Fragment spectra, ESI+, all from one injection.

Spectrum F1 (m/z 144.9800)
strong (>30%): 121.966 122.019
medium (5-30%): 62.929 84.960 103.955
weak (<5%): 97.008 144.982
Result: Reads as inorganic or metal-containing ion. RT 3.1 min.

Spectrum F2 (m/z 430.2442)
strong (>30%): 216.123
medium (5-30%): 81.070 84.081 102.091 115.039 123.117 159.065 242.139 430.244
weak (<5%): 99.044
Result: Likely COC(=O)CCC(=O)OCCN1C(C)(C)CC(OC(=O)CCC(=O)OC)CC1(C)C (C21H35NO8, [M+H]+). Likely class: Carboxylic acids and derivatives. RT 3.1 min.
Ranked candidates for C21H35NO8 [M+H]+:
COC(=O)CCC(=O)OCCN1C(C)(C)CC(OC(=O)CCC(=O)OC)CC1(C)C: 0.78
not listed: 0.22
Peaks:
81.070: C6H9+
84.081: C5H10N+ tetrahydropyridinium (piperidine type)
99.044: C5H7O2+
102.091: C5H12NO+
115.039: C5H7O3+ (*C(=O)CCC(=O)OC)
123.117: C9H15+
159.065: C7H11O4+ (*CCOC(=O)CCC(=O)OC)
216.123: C10H18NO4+
242.139: C12H20NO4+
430.244: C21H36NO8+ (precursor)

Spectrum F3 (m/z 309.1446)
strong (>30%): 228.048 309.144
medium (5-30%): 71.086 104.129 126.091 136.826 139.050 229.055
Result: The ion is C15H21N2O5+. This scan alone may not settle the call. Some main peaks are unassigned, so the spectrum may be mixed. RT 3.1 min.

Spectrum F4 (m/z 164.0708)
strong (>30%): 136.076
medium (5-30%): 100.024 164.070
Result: Ion formula probably C9H10NO2+. This scan alone may not settle the call. RT 3.1 min.
Peaks:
136.076: C8H10NO+
164.070: C9H10NO2+ (precursor)

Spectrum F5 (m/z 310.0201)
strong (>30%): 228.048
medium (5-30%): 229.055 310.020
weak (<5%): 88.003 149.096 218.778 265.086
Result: Ion formula probably C13H12NO4S2+. RT 3.1 min.
Peaks:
88.003: C2H2NO3+
228.048: C13H10NOS+
229.055: C13H11NOS+•
310.020: C13H12NO4S2+ (precursor)

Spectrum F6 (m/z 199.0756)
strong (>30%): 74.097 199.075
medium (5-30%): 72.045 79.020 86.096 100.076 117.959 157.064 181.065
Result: Ion formula probably C13H11O2+. The call may need more than this one scan. Some main peaks are unassigned, so the spectrum may be mixed. RT 3.2 min.

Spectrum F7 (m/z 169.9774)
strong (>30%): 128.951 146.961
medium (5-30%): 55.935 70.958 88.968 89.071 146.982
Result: Reads as inorganic or metal-containing ion. RT 3.2 min.

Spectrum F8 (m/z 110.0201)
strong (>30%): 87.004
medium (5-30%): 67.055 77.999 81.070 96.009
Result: Probably not a sample metabolite as such: magnesium adduct ion, MgC2H4N3O+. This scan alone may not settle the call. RT 3.2 min.

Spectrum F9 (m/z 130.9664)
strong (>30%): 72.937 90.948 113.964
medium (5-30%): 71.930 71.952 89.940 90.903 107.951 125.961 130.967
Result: Reads as inorganic or metal-containing ion. RT 3.2 min.

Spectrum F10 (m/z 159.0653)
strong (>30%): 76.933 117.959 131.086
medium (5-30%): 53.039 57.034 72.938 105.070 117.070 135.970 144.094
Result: Ion formula probably C7H11O4+. This scan alone may not settle the call. RT 3.3 min.

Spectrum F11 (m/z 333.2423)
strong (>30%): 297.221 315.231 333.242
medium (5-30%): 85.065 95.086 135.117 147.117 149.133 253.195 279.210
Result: [M+H]+ of C21H32O3; a weak lead is Alfaxalone, CC(=O)C1CCC2C3CCC4CC(O)CCC4(C)C3C(=O)CC12C or something close to it. RT 3.3 min.
Ranked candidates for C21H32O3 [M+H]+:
Alfaxalone, CC(=O)C1CCC2C3CCC4CC(O)CCC4(C)C3C(=O)CC12C: 0.47
CC(=O)C1CCC2C3CCC4CC(O)CCC4(C)C3C3OC3C12C: 0.07
CC(=O)C1CCC2C3CCC4CC(O)CCC4(C)C34OC4CC12C: 0.05
CC1OC2C(=O)C3C(CCC4CC(O)CCC43C)C3CCC1C23C: 0.05
CC(=O)C1CCC2C3CCC4CCC(O)CC4(C)C3C(=O)CC12C: 0.05
not listed: 0.31
Peaks:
85.065: C5H9O+
95.086: C7H11+
135.117: C10H15+
147.117: C11H15+
149.133: C11H17+
253.195: C19H25+
279.210: C21H27+
297.221: C21H29O+
315.231: C21H31O2+
333.242: C21H33O3+ (precursor)

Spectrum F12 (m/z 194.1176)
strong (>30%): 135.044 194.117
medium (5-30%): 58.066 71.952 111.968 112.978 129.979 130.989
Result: C11H16NO2+; most likely C11H16NO2 as [M]+. No structure assigned. RT 3.3 min.
Ranked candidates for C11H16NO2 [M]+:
(4-carboxyphenyl)methyl-trimethylazanium, C[N+](C)(C)Cc1ccc(C(=O)O)cc1: 0.48
(3-carboxyphenyl)methyl-trimethylazanium, C[N+](C)(C)Cc1cccc(C(=O)O)c1: 0.03
not listed: 0.49
Peaks:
58.066: C3H8N+
135.044: C8H7O2+
194.117: C11H16NO2+ (precursor)

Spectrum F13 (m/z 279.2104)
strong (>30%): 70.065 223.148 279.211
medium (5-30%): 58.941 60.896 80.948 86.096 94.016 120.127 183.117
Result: Neutral losses: C4H8 to 223.148. Fragments with one fitting formula: 86.096 C5H12N+, 70.065 C4H8N+. No formula scored well. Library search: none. RT 3.3 min.

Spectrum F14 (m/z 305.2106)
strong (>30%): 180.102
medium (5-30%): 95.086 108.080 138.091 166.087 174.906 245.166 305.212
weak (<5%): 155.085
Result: Fragments with one fitting formula: 95.086 C7H11+. No formula scored well. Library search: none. RT 3.3 min.

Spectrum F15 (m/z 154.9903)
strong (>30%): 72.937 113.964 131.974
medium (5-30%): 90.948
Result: Reads as inorganic or metal-containing ion. RT 3.4 min.

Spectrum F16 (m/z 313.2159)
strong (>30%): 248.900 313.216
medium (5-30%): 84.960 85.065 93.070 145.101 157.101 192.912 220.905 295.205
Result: The ion is C21H29O2+. RT 3.4 min.

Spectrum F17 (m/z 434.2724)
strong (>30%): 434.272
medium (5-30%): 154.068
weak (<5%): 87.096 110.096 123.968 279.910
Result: Fragments with one fitting formula: 110.096 C7H12N+. Ranked ion formulas (unconfirmed): C25H40NO3S+ (score 0.26, explains 57%). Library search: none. RT 3.4 min.

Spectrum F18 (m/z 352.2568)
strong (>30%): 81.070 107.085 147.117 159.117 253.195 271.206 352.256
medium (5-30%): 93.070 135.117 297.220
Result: Fragments with one fitting formula: 147.117 C11H15+, 135.117 C10H15+, 107.085 C8H11+, 93.070 C7H9+, 81.070 C6H9+. No formula scored well. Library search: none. RT 3.4 min.

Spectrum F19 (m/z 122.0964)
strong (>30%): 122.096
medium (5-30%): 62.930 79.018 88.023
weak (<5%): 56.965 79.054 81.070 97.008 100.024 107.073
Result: The ion is C8H12N+. This scan alone may not settle the call. RT 3.4 min.

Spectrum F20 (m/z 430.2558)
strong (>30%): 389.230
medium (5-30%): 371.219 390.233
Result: Ion formula probably C23H37NNaO5+. Another ion of the same compound would help confirm this. RT 3.4 min.
Peaks:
371.219: C21H32NaO4+
389.230: C21H34NaO5+

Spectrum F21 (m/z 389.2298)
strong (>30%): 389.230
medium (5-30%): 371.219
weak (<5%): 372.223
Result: C21H34NaO5+; most likely C21H34O5 as [M+Na]+. No structure assigned. RT 3.4 min.
Ranked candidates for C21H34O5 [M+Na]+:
Arbaprostil, CCCCCC(C)(O)C=CC1C(O)CC(=O)C1CC=CCCCC(=O)O: 0.44
15(R)-15-methyl Prostaglandin D2, CCCCCC(C)(O)C=CC1C(=O)CC(O)C1CC=CCCCC(=O)O: 0.09
CCCCC(C)C(O)C=CC1C(O)CC(=O)C1CC=CCCCC(=O)O: 0.07
CCCCCC(O)C=C(C)C1C(O)CC(=O)C1CC=CCCCC(=O)O: 0.04
not listed: 0.36
Peaks:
371.219: C21H32NaO4+
389.230: C21H34NaO5+ (precursor)

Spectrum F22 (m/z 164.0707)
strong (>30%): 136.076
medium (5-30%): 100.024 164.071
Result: The ion is C9H10NO2+. This scan alone may not settle the call. RT 3.5 min.
Ranked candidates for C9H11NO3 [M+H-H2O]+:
Tyrosine, NC(Cc1ccc(O)cc1)C(=O)O: 0.13
2-(2-imino-6-oxocyclohexylidene)propanoic acid, CC(C(=O)O)=C1C(=N)CCCC1=O: 0.05
CC(=O)c1c(CO)cnc(C)c1O: 0.04
3-Hydroxyphenylalanine, NC(Cc1cccc(O)c1)C(=O)O: 0.03
not listed: 0.75
Peaks:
136.076: C8H10NO+
164.071: C9H10NO2+ (precursor)

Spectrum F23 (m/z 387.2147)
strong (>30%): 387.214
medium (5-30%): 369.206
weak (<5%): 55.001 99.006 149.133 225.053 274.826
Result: The ion is C21H32NaO5+. This scan alone may not settle the call. RT 3.5 min.

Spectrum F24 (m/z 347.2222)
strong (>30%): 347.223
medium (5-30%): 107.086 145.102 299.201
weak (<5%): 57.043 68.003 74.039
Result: Ion formula probably C21H31O4+. RT 3.5 min.
Ranked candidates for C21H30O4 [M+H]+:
COC1CCC2(C)C(=CC(=O)C3C2CCC2(C)C3CCC23OCO3)C1: 0.14
not listed: 0.86
Peaks:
107.086: C8H11+
145.102: C11H13+
299.201: C20H27O2+
347.223: C21H31O4+ (precursor)

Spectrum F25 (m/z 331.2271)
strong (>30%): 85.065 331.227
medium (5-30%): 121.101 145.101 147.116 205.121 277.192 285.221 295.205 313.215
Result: The ion is C21H31O3+. RT 3.6 min.
Ranked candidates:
Alfadolone, CC12CC(=O)C3C(CCC4CC(O)CCC43C)C1CCC2C(=O)CO as [M+H-H2O]+: 0.30
4beta,5beta-Epoxypregnane-3,20-dione, CC(=O)C1CCC2C3CCC45OC4C(=O)CCC5(C)C3CCC12C as [M+H]+: 0.10
CC(=O)C1CCC2C3CC(=O)C4CC(=O)CCC4(C)C3CCC12C as [M+H]+: 0.05
CC(=O)C1CCC2C3CCC4(O)CC=CCC4(C)C3C(=O)CC12C as [M+H]+: 0.05
not listed: 0.50
Peaks:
85.065: C5H9O+
121.101: C9H13+
145.101: C11H13+
147.116: C11H15+
285.221: C20H29O+
295.205: C21H27O+
331.227: C21H31O3+ (precursor)

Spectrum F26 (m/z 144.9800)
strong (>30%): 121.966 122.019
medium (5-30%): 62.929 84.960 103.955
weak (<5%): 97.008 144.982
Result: Reads as inorganic or metal-containing ion. RT 3.6 min.

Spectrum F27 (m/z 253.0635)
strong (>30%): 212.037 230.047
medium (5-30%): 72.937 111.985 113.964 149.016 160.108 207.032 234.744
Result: Probably not a sample metabolite as such: iron adduct ion, FeC10H17N2O2+. RT 3.6 min.

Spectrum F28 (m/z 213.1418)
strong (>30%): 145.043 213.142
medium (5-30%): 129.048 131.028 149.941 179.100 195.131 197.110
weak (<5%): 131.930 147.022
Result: Reads as inorganic or metal-containing ion. This scan alone may not settle the call. RT 3.6 min.

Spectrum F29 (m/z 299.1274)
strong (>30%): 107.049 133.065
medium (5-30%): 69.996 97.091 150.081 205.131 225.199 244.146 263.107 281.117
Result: [M+H]+ of C18H18O4; probably Enterolactone, O=C1OCC(Cc2cccc(O)c2)C1Cc1cccc(O)c1 or a near isomer. RT 3.6 min.
Ranked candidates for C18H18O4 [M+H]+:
Enterolactone, O=C1OCC(Cc2cccc(O)c2)C1Cc1cccc(O)c1: 0.44
not listed: 0.56
Peaks:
107.049: C7H7O+
133.065: C9H9O+
263.107: C18H15O2+
281.117: C18H17O3+

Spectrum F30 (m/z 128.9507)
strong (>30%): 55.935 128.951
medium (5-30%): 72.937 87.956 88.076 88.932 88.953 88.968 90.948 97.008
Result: Reads as inorganic or metal-containing ion. RT 3.7 min.

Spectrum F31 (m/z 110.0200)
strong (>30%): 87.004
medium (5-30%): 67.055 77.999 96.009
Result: Probably not a sample metabolite as such: magnesium adduct ion, MgC2H4N3O+. This scan alone may not settle the call. RT 3.7 min.

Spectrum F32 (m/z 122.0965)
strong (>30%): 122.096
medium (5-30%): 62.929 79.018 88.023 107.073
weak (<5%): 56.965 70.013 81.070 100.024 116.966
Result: The ion is C8H12N+. This scan alone may not settle the call. RT 3.8 min.

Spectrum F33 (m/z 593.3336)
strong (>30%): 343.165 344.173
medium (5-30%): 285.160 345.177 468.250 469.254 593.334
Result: C33H45N4O6+; most likely C33H44N4O6 as [M+H]+. No structure assigned. RT 3.8 min.
Ranked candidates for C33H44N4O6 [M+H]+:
CCC1=C(C)C(Cc2[nH]c(C=C3N=C(CC4NC(=O)C(C)C4CC)C(C)=C3CCC(=O)O)c(CCC(=O)O)c2C)NC1=O (in silico): 0.16
not listed: 0.84
Peaks:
285.160: C17H21N2O2+
343.165: C19H23N2O4+
344.173: C19H24N2O4+•
468.250: C26H34N3O5+
593.334: C33H45N4O6+ (precursor)

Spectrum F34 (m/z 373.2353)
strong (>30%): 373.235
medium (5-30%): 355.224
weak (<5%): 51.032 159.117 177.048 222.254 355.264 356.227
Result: C21H34NaO4+; most likely C21H34O4 as [M+Na]+. No structure assigned. RT 3.8 min.
Peaks:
159.117: C12H15+
355.224: C21H32NaO3+
373.235: C21H34NaO4+ (precursor)

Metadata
Organism or sample type: Rattus
Acquired on: Q Exactive
Preparation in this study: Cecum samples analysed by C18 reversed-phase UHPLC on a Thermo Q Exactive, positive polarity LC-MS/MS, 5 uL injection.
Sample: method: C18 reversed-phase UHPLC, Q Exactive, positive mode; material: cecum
Title: SEED - Rat Cecum
